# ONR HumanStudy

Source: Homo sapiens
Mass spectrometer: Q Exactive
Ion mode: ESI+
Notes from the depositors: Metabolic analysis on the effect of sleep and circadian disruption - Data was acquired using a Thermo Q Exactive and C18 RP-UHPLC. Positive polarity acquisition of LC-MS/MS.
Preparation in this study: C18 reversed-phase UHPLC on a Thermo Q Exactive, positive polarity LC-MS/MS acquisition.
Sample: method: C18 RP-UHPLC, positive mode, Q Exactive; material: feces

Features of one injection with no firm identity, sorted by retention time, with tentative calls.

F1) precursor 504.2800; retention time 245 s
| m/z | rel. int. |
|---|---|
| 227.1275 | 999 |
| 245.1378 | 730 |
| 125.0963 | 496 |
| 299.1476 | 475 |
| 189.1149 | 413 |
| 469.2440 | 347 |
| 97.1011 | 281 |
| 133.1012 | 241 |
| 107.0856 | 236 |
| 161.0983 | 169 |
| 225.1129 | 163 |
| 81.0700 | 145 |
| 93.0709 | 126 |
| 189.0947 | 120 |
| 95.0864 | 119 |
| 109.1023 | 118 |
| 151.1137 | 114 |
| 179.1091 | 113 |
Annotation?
Mass differences fit H2O + NH3 to 469.2440. Fragments with one fitting formula: 133.1012 C10H13+, 109.1023 C8H13+, 107.0856 C8H11+, 97.1011 C7H13+, 95.0864 C7H11+, 93.0709 C7H9+, 81.0700 C6H9+.

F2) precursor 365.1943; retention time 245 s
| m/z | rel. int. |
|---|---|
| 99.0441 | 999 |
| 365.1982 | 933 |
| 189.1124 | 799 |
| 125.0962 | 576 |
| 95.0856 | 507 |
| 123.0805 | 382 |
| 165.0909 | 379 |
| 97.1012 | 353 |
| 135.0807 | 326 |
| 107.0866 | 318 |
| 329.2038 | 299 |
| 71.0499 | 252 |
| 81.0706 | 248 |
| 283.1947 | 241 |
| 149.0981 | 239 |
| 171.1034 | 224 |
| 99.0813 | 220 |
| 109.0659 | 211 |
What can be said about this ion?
Ion formula probably C20H29O6+. This spectrum alone may not be enough to confirm it.
Fragment ions: m/z 71.0499 C4H7O+; m/z 81.0706 C6H9+; m/z 95.0856 C7H11+; m/z 97.1012 C7H13+; m/z 99.0441 C5H7O2+; m/z 99.0813 C6H11O+; m/z 107.0866 C8H11+; m/z 109.0659 C7H9O+; m/z 123.0805 C8H11O+; m/z 125.0962 C8H13O+; m/z 135.0807 C9H11O+; m/z 165.0909 C10H13O2+; m/z 189.1124 C9H17O4+; m/z 365.1982 C20H29O6+ (precursor)

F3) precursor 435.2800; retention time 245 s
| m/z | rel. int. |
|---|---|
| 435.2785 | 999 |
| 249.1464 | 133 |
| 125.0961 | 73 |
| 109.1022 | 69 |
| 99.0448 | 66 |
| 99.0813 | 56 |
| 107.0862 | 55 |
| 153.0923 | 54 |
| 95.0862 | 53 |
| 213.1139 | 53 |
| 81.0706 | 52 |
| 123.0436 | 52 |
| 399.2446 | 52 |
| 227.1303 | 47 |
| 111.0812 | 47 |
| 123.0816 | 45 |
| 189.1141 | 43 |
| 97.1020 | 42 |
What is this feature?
Fragments with one fitting formula: 123.0816 C8H11O+, 111.0812 C7H11O+, 109.1022 C8H13+, 107.0862 C8H11+, 99.0813 C6H11O+, 99.0448 C5H7O2+, 97.1020 C7H13+, 95.0862 C7H11+, 81.0706 C6H9+.

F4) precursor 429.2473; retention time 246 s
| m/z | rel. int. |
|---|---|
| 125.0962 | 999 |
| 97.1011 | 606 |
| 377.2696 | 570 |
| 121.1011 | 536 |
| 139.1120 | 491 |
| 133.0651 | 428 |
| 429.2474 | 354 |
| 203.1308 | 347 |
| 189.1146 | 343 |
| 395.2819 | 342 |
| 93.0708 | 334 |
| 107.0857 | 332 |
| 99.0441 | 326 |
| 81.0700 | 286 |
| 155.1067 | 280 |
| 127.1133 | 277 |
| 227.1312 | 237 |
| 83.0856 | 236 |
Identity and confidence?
The ion is C22H37O8+. A better scan would help confirm this.
Fragment ions: m/z 81.0700 C6H9+; m/z 83.0856 C6H11+; m/z 93.0708 C7H9+; m/z 97.1011 C7H13+; m/z 99.0441 C5H7O2+; m/z 107.0857 C8H11+; m/z 121.1011 C9H13+; m/z 125.0962 C8H13O+; m/z 133.0651 C9H9O+; m/z 139.1120 C9H15O+; m/z 155.1067 C9H15O2+; m/z 429.2474 C22H37O8+ (precursor)

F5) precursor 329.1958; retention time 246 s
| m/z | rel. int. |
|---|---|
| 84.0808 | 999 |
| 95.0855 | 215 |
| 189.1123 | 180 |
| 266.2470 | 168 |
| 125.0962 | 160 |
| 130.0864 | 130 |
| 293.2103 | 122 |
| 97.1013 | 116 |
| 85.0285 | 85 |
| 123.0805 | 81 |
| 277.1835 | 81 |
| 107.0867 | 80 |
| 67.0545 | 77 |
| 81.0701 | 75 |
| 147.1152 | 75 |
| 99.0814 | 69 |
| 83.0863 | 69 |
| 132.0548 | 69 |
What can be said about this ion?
Fragments with one fitting formula: 107.0867 C8H11+, 99.0814 C6H11O+, 97.1013 C7H13+, 95.0855 C7H11+, 85.0285 C4H5O2+, 84.0808 C5H10N+, 83.0863 C6H11+, 81.0701 C6H9+, 67.0545 C5H7+. Commonly read as 84.0808 (lysine or pipecolate immonium), though other structures fit.

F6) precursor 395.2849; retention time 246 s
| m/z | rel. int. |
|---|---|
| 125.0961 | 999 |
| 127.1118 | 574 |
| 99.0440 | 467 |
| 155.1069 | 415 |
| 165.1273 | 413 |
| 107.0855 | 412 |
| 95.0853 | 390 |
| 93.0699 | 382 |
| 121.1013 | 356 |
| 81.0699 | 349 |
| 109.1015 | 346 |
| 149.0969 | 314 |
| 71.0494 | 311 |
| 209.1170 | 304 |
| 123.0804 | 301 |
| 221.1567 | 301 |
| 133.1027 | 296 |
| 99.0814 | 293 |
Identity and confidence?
Fragments with one fitting formula: 149.0969 C10H13O+, 121.1013 C9H13+, 109.1015 C8H13+, 107.0855 C8H11+, 99.0814 C6H11O+, 95.0853 C7H11+, 93.0699 C7H9+, 81.0699 C6H9+.

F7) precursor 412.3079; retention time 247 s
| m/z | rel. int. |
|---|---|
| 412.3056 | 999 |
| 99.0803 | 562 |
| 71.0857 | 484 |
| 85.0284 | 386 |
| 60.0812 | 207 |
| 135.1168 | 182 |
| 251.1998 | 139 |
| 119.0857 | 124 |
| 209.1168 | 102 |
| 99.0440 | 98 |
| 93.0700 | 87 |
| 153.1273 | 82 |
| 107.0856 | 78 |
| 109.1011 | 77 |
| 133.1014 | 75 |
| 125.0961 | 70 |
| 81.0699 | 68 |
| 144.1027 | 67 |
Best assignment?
A weak lead: CAR 16:2;O, C23H41NO5, [M+H]+.
Fragment ions: m/z 60.0812 C3H10N+; m/z 71.0857 C5H11+; m/z 81.0699 C6H9+; m/z 85.0284 C4H5O2+; m/z 93.0700 C7H9+; m/z 99.0440 C5H7O2+; m/z 99.0803 C6H11O+; m/z 107.0856 C8H11+; m/z 109.1011 C8H13+; m/z 119.0857 C9H11+; m/z 125.0961 C8H13O+; m/z 133.1014 C10H13+; m/z 135.1168 C10H15+; m/z 144.1027 C7H14NO2+; m/z 153.1273 C10H17O+; m/z 209.1168 C12H17O3+; m/z 251.1998 C16H27O2+; m/z 412.3056 C23H42NO5+ (precursor)

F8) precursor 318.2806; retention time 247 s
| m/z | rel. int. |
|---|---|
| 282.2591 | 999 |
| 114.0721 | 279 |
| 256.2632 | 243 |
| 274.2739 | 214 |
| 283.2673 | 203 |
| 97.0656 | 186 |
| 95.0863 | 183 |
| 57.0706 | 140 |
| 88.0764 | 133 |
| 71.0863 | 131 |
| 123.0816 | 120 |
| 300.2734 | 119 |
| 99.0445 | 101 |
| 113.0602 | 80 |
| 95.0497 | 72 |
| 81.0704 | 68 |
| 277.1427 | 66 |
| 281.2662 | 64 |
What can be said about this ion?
Mass differences fit 2 H2O to 282.2591. Fragments with one fitting formula: 123.0816 C8H11O+, 97.0656 C6H9O+, 95.0863 C7H11+, 88.0764 C4H10NO+, 81.0704 C6H9+, 71.0863 C5H11+, 57.0706 C4H9+.

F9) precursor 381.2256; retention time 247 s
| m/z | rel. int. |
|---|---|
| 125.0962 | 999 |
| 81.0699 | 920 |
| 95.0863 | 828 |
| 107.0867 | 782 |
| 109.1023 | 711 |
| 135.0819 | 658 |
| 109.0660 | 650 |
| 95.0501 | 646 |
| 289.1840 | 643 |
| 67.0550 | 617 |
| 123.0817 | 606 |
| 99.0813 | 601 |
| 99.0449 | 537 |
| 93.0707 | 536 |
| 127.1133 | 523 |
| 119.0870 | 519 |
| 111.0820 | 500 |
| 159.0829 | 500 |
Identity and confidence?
Fragments with one fitting formula: 123.0817 C8H11O+, 109.1023 C8H13+, 109.0660 C7H9O+, 107.0867 C8H11+, 99.0813 C6H11O+, 99.0449 C5H7O2+, 95.0863 C7H11+, 95.0501 C6H7O+, 93.0707 C7H9+, 81.0699 C6H9+, 67.0550 C5H7+. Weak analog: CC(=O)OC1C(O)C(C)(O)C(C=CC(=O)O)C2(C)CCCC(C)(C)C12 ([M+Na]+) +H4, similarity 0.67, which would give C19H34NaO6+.

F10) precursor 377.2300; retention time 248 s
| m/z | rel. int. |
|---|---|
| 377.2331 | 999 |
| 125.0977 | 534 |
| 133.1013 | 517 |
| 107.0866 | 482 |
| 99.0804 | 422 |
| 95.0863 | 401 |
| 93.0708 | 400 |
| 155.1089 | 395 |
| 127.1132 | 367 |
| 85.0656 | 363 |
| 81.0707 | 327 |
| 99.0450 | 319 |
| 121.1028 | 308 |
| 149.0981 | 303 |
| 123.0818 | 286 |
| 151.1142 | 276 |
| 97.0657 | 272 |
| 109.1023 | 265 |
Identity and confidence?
Likely formula C20H34O5 ([M+Na]+, ion C20H34NaO5+). A better scan would help confirm this.
Fragment ions: m/z 81.0707 C6H9+; m/z 85.0656 C5H9O+; m/z 93.0708 C7H9+; m/z 95.0863 C7H11+; m/z 97.0657 C6H9O+; m/z 99.0450 C5H7O2+; m/z 99.0804 C6H11O+; m/z 107.0866 C8H11+; m/z 109.1023 C8H13+; m/z 133.1013 C10H13+; m/z 377.2331 C20H34NaO5+ (precursor)

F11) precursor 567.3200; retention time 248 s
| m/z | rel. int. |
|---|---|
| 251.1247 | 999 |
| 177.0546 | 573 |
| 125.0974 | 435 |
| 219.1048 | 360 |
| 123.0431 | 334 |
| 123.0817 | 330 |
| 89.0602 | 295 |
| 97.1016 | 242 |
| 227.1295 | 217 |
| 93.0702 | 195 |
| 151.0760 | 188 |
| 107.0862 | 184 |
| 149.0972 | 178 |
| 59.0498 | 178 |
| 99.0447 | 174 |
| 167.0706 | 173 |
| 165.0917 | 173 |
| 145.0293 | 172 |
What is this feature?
Fragments with one fitting formula: 149.0972 C10H13O+, 123.0817 C8H11O+, 107.0862 C8H11+, 99.0447 C5H7O2+, 97.1016 C7H13+, 93.0702 C7H9+, 89.0602 C4H9O2+, 59.0498 C3H7O+. Commonly read as 89.0602 (polyethylene glycol unit), though other structures fit.

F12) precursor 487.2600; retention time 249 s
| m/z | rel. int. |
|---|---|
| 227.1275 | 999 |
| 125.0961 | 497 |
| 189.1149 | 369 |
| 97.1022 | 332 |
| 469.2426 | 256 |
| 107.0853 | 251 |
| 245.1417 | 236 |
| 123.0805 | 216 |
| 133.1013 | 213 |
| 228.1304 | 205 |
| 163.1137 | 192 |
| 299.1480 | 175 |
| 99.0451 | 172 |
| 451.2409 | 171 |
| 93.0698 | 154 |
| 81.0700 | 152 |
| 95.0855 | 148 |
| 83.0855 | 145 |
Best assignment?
Mass differences fit 2 H2O to 451.2409. Fragments with one fitting formula: 133.1013 C10H13+, 107.0853 C8H11+, 99.0451 C5H7O2+, 97.1022 C7H13+, 95.0855 C7H11+, 93.0698 C7H9+, 83.0855 C6H11+, 81.0700 C6H9+.

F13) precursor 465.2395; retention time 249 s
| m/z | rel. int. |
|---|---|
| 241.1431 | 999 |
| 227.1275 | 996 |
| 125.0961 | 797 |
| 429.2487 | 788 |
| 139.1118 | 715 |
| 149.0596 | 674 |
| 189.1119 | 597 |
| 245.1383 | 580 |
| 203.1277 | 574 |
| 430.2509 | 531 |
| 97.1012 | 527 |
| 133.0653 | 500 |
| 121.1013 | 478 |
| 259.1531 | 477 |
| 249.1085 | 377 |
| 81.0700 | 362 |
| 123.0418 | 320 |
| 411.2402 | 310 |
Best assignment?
Fragments with one fitting formula: 121.1013 C9H13+, 97.1012 C7H13+, 81.0700 C6H9+.

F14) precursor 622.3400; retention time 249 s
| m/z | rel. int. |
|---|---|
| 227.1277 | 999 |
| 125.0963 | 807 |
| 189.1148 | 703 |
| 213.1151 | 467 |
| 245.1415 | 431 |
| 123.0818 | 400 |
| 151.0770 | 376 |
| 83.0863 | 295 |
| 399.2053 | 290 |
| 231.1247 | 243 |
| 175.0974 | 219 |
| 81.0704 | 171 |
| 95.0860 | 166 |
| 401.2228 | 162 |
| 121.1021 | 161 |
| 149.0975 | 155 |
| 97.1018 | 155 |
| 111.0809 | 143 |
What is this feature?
Fragments with one fitting formula: 121.1021 C9H13+, 97.1018 C7H13+, 95.0860 C7H11+, 83.0863 C6H11+, 81.0704 C6H9+.

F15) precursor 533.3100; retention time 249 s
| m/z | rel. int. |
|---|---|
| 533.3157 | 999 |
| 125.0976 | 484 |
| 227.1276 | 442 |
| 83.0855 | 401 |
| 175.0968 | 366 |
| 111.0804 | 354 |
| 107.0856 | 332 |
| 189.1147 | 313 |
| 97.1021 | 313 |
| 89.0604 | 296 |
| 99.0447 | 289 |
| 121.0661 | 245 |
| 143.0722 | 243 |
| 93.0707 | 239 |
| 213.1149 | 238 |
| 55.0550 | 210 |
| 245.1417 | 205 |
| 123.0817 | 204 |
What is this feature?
Fragments with one fitting formula: 123.0817 C8H11O+, 107.0856 C8H11+, 99.0447 C5H7O2+, 97.1021 C7H13+, 93.0707 C7H9+, 89.0604 C4H9O2+, 83.0855 C6H11+, 55.0550 C4H7+. Commonly read as 89.0604 (polyethylene glycol unit), though other structures fit.

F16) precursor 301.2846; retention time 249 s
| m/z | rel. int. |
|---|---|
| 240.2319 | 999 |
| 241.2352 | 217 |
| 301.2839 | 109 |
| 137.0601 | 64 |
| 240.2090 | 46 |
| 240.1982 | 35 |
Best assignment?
Likely lauramidopropyl dimethylamine oxide, CCCCCCCCCCCC(=O)NCCC[N+](C)(C)[O-] or a close isomer (C17H36N2O2, [M+H]+). Class: Fatty Acyls.
Fragment ions: m/z 240.2319 C15H30NO+ loss of C2H7NO; m/z 301.2839 C17H37N2O2+ (precursor)
Structure candidates for C17H36N2O2 [M+H]+, most likely first: lauramidopropyl dimethylamine oxide, CCCCCCCCCCCC(=O)NCCC[N+](C)(C)[O-], p=75%; other, p=25%

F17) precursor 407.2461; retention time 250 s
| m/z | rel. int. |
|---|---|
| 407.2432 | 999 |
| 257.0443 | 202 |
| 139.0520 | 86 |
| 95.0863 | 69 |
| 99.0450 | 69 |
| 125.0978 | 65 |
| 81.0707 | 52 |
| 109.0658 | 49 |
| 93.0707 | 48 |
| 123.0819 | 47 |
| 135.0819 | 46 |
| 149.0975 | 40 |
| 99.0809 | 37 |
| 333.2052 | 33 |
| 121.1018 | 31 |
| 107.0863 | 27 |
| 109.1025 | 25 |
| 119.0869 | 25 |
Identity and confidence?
Fragments with one fitting formula: 121.1018 C9H13+, 109.0658 C7H9O+, 107.0863 C8H11+, 99.0450 C5H7O2+, 95.0863 C7H11+, 93.0707 C7H9+, 81.0707 C6H9+.

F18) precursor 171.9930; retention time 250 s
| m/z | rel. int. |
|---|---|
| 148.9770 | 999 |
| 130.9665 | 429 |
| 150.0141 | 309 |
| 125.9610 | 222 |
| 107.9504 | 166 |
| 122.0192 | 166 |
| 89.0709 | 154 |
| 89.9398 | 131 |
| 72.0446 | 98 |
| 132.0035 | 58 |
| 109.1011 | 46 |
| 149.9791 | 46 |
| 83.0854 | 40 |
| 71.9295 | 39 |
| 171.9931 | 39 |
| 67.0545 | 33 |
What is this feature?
Reads as inorganic or metal-containing ion.

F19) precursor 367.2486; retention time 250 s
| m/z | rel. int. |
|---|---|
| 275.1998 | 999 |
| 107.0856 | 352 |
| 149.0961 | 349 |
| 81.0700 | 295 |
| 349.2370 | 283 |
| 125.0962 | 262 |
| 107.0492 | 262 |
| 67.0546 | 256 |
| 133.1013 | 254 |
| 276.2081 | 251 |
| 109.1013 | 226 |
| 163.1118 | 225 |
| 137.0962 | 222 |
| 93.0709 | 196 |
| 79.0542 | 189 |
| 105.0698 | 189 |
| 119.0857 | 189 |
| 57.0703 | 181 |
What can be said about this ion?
A weak lead: MG 18:4;O, C21H34O5, [M+H]+.
Fragment ions: m/z 57.0703 C4H9+; m/z 67.0546 C5H7+; m/z 79.0542 C6H7+; m/z 81.0700 C6H9+; m/z 93.0709 C7H9+; m/z 105.0698 C8H9+; m/z 107.0492 C7H7O+; m/z 107.0856 C8H11+; m/z 109.1013 C8H13+; m/z 119.0857 C9H11+; m/z 125.0962 C8H13O+; m/z 133.1013 C10H13+; m/z 137.0962 C9H13O+; m/z 149.0961 C10H13O+; m/z 163.1118 C11H15O+; m/z 275.1998 C18H27O2+ loss of C3H8O3; m/z 276.2081 C18H28O2+•; m/z 349.2370 C21H33O4+ loss of H2O

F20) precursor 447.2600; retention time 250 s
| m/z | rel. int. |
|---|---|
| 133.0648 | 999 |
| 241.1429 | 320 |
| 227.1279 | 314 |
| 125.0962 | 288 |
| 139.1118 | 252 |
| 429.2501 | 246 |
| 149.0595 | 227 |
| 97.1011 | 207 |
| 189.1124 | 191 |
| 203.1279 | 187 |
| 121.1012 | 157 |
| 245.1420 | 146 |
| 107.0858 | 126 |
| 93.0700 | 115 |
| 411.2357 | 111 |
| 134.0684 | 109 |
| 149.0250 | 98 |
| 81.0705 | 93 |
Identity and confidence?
Ion formula probably C22H39O9+.
Fragment ions: m/z 81.0705 C6H9+; m/z 93.0700 C7H9+; m/z 97.1011 C7H13+; m/z 107.0858 C8H11+; m/z 121.1012 C9H13+; m/z 125.0962 C8H13O+; m/z 133.0648 C9H9O+; m/z 139.1118 C9H15O+; m/z 149.0595 C9H9O2+; m/z 189.1124 C9H17O4+; m/z 203.1279 C10H19O4+; m/z 227.1279 C12H19O4+; m/z 241.1429 C13H21O4+; m/z 411.2357 C22H35O7+ loss of 2 H2O; m/z 429.2501 C22H37O8+ loss of H2O

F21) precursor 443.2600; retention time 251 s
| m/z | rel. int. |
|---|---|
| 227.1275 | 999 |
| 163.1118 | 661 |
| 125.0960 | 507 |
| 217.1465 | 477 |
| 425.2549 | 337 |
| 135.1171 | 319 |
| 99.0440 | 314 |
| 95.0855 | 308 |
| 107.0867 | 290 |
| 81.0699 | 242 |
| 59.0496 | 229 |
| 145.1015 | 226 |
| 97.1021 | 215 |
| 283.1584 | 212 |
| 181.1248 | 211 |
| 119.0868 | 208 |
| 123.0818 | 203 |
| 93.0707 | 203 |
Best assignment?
Ion formula probably C23H39O8+.
Fragment ions: m/z 59.0496 C3H7O+; m/z 81.0699 C6H9+; m/z 93.0707 C7H9+; m/z 95.0855 C7H11+; m/z 97.1021 C7H13+; m/z 99.0440 C5H7O2+; m/z 107.0867 C8H11+; m/z 125.0960 C8H13O+; m/z 135.1171 C10H15+; m/z 145.1015 C11H13+; m/z 163.1118 C11H15O+; m/z 227.1275 C12H19O4+; m/z 425.2549 C23H37O7+ loss of H2O

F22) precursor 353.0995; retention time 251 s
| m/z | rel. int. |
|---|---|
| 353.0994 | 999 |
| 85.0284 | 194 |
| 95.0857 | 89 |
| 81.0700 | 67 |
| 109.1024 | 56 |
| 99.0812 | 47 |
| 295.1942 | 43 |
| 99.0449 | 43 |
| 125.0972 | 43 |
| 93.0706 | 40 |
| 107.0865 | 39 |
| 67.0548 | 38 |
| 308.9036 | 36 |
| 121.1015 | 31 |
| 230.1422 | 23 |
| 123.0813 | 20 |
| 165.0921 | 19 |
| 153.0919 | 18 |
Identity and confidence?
Ion formula probably C18H18NaO6+.
Fragment ions: m/z 67.0548 C5H7+; m/z 81.0700 C6H9+; m/z 85.0284 C4H5O2+; m/z 93.0706 C7H9+; m/z 95.0857 C7H11+; m/z 99.0449 C5H7O2+; m/z 99.0812 C6H11O+; m/z 107.0865 C8H11+; m/z 109.1024 C8H13+; m/z 121.1015 C9H13+; m/z 123.0813 C8H11O+; m/z 125.0972 C8H13O+; m/z 153.0919 C9H13O2+; m/z 165.0921 C10H13O2+; m/z 353.0994 C18H18NaO6+ (precursor)

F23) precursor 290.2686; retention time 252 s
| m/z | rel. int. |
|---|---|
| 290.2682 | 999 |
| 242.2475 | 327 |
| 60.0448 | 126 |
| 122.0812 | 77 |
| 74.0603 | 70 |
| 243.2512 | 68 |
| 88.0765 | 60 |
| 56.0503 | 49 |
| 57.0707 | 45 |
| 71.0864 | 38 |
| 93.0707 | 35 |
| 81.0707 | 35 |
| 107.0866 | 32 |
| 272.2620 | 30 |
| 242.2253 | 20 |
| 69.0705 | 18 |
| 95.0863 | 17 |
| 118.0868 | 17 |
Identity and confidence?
Ion formula probably C16H36NO3+.
Fragment ions: m/z 56.0503 C3H6N+; m/z 57.0707 C4H9+; m/z 60.0448 C2H6NO+; m/z 69.0705 C5H9+; m/z 71.0864 C5H11+; m/z 74.0603 C3H8NO+; m/z 81.0707 C6H9+; m/z 88.0765 C4H10NO+; m/z 93.0707 C7H9+; m/z 95.0863 C7H11+; m/z 107.0866 C8H11+; m/z 118.0868 C5H12NO2+; m/z 122.0812 C4H12NO3+; m/z 242.2475 C15H32NO+ loss of CH4O2; m/z 290.2682 C16H36NO3+ (precursor)

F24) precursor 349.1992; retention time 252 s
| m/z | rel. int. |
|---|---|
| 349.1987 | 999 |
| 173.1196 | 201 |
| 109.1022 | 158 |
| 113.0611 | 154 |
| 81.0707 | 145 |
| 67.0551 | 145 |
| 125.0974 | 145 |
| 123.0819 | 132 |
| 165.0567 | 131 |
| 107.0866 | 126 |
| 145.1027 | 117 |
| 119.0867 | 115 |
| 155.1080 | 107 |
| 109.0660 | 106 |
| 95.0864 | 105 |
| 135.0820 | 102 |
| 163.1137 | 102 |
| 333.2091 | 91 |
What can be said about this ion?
The ion is C20H29O5+. May be an in-source fragment.
Fragment ions: m/z 67.0551 C5H7+; m/z 81.0707 C6H9+; m/z 95.0864 C7H11+; m/z 107.0866 C8H11+; m/z 109.0660 C7H9O+; m/z 109.1022 C8H13+; m/z 119.0867 C9H11+; m/z 349.1987 C20H29O5+ (precursor)

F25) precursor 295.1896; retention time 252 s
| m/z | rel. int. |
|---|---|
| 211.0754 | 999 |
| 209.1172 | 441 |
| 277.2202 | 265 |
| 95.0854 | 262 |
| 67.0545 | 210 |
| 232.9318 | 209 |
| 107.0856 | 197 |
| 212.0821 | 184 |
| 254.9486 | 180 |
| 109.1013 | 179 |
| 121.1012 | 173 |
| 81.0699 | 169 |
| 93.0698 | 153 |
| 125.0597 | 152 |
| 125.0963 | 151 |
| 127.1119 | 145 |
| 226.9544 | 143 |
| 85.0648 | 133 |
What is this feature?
Likely formula C17H26O4 ([M+H]+, ion C17H27O4+).
Fragment ions: m/z 67.0545 C5H7+; m/z 81.0699 C6H9+; m/z 85.0648 C5H9O+; m/z 93.0698 C7H9+; m/z 95.0854 C7H11+; m/z 107.0856 C8H11+; m/z 109.1013 C8H13+; m/z 121.1012 C9H13+; m/z 125.0597 C7H9O2+; m/z 125.0963 C8H13O+; m/z 127.1119 C8H15O+; m/z 209.1172 C12H17O3+ loss of C5H10O
